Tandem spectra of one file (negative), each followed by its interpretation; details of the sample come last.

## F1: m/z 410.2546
61.9883 (100), 303.1976 (36, C19H27O3-), 70.9637 (27), 316.2141 (22, C16H30NO5- (C6H6O lost)), 79.9075 (22), 356.9160 (22), 51.0822 (20), 155.0856 (18)
-> Tentative composition C22H36NO6-. Confidence 0.86. CE 27.5.

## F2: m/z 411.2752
59.0138 (100, C2H3O2-), 61.9882 (2), 375.6907 (1), 308.1956 (1), 192.1483 (1)
-> C23H39O6-; most likely C23H40O6 as [M-H]-. No structure assigned. Confidence 0.85. CE 27.5.

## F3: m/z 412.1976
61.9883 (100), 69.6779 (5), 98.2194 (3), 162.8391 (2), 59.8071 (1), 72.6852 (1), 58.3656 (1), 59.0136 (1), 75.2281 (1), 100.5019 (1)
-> Tentative composition C20H30NO8-. Confidence 0.81. CE 27.5.

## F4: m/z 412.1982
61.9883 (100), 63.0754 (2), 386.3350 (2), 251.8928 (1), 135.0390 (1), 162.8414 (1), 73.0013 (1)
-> Tentative composition C20H30NO8-. Confidence 0.78. CE 27.5.

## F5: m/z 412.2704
61.9883 (100), 99.9256 (6), 315.1962 (5, C20H27O3- (C2H11NO3 lost)), 295.2280 (3), 317.3340 (3), 71.0582 (3), 116.9291 (3), 252.2159 (3), 131.0822 (3), 226.8758 (3), 54.0777 (3), 331.1885 (3)
-> Tentative composition C22H38NO6-. Confidence 0.81. CE 27.5.

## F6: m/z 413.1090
163.0401 (100, C9H7O3-), 119.0503 (95, C8H7O-), 191.0350 (78, C10H7O4-), 176.0116 (63), 59.0138 (30, C2H3O2-), 413.1077 (22, C18H21O11- (precursor)), 325.0919 (7), 61.9882 (7), 148.0163 (6), 192.0380 (4), 251.0554 (4), 164.0438 (4), 289.1191 (4), 120.0535 (3), 177.0155 (3), 211.0750 (3), 96.9602 (3), 101.0241 (3)
-> [M+CH3COO]- of C16H18O9; probably Scopolin, COc1cc2ccc(=O)oc2cc1OC1OC(CO)C(O)C(O)C1O or a near isomer. Likely class: Coumarins and derivatives. Confidence 0.80. CE 27.5.
Candidates for C16H18O9 [M+CH3COO]-, with the chance of each: Scopolin, COc1cc2ccc(=O)oc2cc1OC1OC(CO)C(O)C(O)C1O (0.33); Magnolioside, COc1cc2oc(=O)ccc2cc1OC1OC(CO)C(O)C(O)C1O (0.07); none of these (0.60)

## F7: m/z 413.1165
135.0453 (100, C8H7O2-), 59.0138 (69, C2H3O2-), 179.0350 (60, C9H7O4-), 161.0245 (44, C9H5O3-), 219.0298 (43, C11H7O5-), 112.9880 (42, C4HO4-), 199.0766 (41, C13H11O2-), 293.0294 (38), 243.0661 (31, C14H11O4-), 87.0088 (30, C3H3O3-), 133.0297 (24, C8H5O2-), 73.0294 (17, C3H5O2-), 71.0139 (13, C3H3O2-), 149.0093 (12), 163.0399 (12, C9H7O3-), 173.0607 (12, C11H9O2-), 101.0244 (12, C4H5O3-), 185.0610 (11, C12H9O2-)
-> Tentative composition C23H22ClO5-. Confidence 0.59. CE 27.5.

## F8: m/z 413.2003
413.2001 (100, C21H33O6S- (precursor)), 96.9601 (86, HO4S-), 61.9883 (9), 59.0138 (6, C2H3O2-), 71.0138 (3), 79.9575 (2), 101.0245 (2), 89.0246 (1), 321.1710 (1), 85.0297 (1)
-> Tentative composition C21H33O6S-. Likely class: Steroids and steroid derivatives. Confidence 0.87. CE 27.5.

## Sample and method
Study organism: Sagittaria trifolia
Mass spectrometer: Q Exactive
Project: Reference metabolome of Sagittaria trifolia, several tissues, redundant spectra removed
